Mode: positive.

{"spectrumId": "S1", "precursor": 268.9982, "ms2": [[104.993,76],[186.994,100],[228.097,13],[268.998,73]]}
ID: Likely salt cluster ion: C6H9O6Na4+. Retention 0.4 min.

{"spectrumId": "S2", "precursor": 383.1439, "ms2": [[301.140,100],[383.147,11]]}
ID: Best ion formula, uncertain: C20H24NaO6+. Retention 0.4 min.
Fragment ions: m/z 301.140 C16H22NaO4+ loss of C4H2O2; m/z 383.147 precursor

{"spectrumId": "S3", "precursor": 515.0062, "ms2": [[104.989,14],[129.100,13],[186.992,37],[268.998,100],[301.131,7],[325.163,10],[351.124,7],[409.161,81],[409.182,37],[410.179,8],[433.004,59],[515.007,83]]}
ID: Likely salt cluster ion: C12H18O12Na7+. A better scan would help confirm this. Retention 0.5 min.

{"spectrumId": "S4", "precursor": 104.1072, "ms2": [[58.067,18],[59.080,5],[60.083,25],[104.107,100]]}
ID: Composition C5H14NO+; not identified further. A better scan would help confirm this. Retention 0.5 min.

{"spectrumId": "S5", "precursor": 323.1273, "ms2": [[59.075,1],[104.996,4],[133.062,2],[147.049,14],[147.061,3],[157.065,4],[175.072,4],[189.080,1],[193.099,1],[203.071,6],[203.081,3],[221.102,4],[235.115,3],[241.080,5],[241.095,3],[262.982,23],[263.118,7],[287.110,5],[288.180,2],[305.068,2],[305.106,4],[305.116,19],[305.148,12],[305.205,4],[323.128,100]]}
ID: Best ion formula, uncertain: C20H19O4+. Retention 0.5 min.

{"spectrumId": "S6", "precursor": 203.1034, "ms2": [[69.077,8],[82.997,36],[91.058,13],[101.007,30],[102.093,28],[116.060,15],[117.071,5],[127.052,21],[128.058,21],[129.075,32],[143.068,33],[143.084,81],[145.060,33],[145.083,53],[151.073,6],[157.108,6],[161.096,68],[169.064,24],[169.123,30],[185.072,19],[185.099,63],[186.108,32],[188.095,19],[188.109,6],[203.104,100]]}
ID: By mass alone: 145.060 C5H9N2O3+. Formula: undetermined. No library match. Retention 0.5 min.

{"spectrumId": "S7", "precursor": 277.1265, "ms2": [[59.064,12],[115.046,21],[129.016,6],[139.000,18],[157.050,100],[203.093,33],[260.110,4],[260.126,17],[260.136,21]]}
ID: [M+H]+ of C12H20O7; best candidate, uncertain: Triethyl citrate, CCOC(=O)CC(O)(CC(=O)OCC)C(=O)OCC. A better scan would help confirm this. Retention 0.5 min.
Fragment ions: m/z 157.050 C7H9O4+
Possible structures for C12H20O7 [M+H]+ (probability): Triethyl citrate, CCOC(=O)CC(O)(CC(=O)OCC)C(=O)OCC, p=50%; triethyl 1-hydroxypropane-1,2,3-tricarboxylate, CCOC(=O)CC(C(=O)OCC)C(O)C(=O)OCC, p=7%; not listed, p=43%

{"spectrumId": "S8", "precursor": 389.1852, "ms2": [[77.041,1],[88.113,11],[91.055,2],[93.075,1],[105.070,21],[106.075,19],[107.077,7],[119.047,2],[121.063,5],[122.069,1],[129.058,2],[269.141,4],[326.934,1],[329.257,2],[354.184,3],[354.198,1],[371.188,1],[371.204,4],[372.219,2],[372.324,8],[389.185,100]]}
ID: By mass alone: 105.070 C8H9+, 91.055 C7H7+. Formula: undetermined. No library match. Retention 0.5 min.

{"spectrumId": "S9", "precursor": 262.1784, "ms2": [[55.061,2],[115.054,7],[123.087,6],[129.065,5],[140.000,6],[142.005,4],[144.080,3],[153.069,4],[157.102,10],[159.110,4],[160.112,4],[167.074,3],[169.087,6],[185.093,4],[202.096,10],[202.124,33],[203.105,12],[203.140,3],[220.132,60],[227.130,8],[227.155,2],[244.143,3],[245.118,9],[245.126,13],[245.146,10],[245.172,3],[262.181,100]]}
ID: Precursor loses C3H6 to 220.132, C3H9N to 203.105. By mass alone: 160.112 C11H14N+, 115.054 C9H7+. Formula: undetermined. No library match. Retention 0.6 min.

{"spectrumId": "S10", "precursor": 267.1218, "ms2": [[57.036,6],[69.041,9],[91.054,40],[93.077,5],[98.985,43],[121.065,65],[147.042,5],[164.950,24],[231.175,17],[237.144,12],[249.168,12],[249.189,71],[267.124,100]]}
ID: Precursor loses C6H10O4 to 121.065. By mass alone: 121.065 C8H9O+, 91.054 C7H7+. Formula: undetermined. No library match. Retention 0.6 min.

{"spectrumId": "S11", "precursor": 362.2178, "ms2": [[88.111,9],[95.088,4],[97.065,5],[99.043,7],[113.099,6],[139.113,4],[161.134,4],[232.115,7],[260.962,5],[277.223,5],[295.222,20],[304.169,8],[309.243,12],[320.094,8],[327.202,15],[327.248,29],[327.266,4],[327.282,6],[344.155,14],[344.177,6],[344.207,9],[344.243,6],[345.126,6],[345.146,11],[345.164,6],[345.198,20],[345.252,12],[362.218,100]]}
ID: Best ion formula, uncertain: C17H32NO7+. The call may need more than this one scan. Retention 0.6 min.

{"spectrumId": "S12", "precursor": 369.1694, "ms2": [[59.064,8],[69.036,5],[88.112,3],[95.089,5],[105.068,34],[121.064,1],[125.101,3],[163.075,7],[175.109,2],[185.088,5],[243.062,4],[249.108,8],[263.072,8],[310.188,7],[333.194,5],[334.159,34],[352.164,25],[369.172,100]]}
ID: Precursor loses HCl to 333.194. By mass alone: 88.112 C5H14N+. Formula: undetermined. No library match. Retention 0.6 min.

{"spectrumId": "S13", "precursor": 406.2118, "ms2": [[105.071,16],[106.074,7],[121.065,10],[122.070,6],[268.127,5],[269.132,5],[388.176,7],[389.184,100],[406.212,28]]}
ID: Precursor loses NH3 to 389.184. By mass alone: 121.065 C8H9O+. Formula: undetermined. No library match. Retention 0.6 min.

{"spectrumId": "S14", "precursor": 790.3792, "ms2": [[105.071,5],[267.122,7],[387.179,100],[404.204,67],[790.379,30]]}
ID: Best ion formula, uncertain: C44H56NO12+. Another ion of the same compound would help confirm this. Retention 0.6 min.
Fragment ions: m/z 267.122 C14H19O5+; m/z 387.179 C22H27O6+; m/z 404.204 C22H30NO6+; m/z 790.379 precursor

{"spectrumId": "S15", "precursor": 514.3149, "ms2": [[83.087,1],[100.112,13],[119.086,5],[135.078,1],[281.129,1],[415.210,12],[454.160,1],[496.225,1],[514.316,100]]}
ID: By mass alone: 119.086 C9H11+, 100.112 C6H14N+. Formula: undetermined. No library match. Retention 0.7 min.

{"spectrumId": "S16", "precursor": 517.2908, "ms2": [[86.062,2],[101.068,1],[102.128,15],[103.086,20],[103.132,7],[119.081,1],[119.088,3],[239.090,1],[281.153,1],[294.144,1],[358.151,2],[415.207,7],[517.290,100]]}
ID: By mass alone: 103.086 C4H11N2O+, 102.128 C6H16N+. Formula: undetermined. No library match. Retention 0.7 min.

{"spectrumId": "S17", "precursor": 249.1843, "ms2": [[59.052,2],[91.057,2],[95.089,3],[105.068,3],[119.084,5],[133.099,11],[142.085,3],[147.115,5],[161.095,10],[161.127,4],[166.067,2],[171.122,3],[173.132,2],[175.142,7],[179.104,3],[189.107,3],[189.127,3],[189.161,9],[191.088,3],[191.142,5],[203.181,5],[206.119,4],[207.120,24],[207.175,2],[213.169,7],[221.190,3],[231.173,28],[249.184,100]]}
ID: Composition C16H25O2+; not identified further. Retention 0.7 min.

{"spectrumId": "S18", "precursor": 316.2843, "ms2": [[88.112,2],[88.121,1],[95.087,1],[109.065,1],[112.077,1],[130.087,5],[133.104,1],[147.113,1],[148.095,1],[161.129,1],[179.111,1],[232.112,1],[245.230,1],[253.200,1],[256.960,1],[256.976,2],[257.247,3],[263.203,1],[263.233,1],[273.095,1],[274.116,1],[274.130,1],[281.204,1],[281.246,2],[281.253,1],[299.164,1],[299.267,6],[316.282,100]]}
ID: Best ion formula, uncertain: C18H38NO3+. Retention 0.8 min.

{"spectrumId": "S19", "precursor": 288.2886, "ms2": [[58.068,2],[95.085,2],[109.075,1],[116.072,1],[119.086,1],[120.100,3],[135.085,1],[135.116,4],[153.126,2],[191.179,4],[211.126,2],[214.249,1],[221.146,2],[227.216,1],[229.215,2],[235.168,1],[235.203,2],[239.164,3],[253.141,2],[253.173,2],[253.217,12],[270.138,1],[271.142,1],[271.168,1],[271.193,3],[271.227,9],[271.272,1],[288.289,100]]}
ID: Precursor loses C3H9N to 229.215. Formula: undetermined. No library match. Retention 0.8 min.

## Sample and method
Study design: Aedes albopictus were reared under short-day (diapause-inducing) or long-day (diapause-averting) photoperiod. Eggs were snap-frozen 11 days after oviposition. The study compares metabolomic and lipidomic profiles of diapausing and non-diapausing eggs.
Sample metadata: material: lipid standards; run type: standard; method: QTOF positive mode
Project: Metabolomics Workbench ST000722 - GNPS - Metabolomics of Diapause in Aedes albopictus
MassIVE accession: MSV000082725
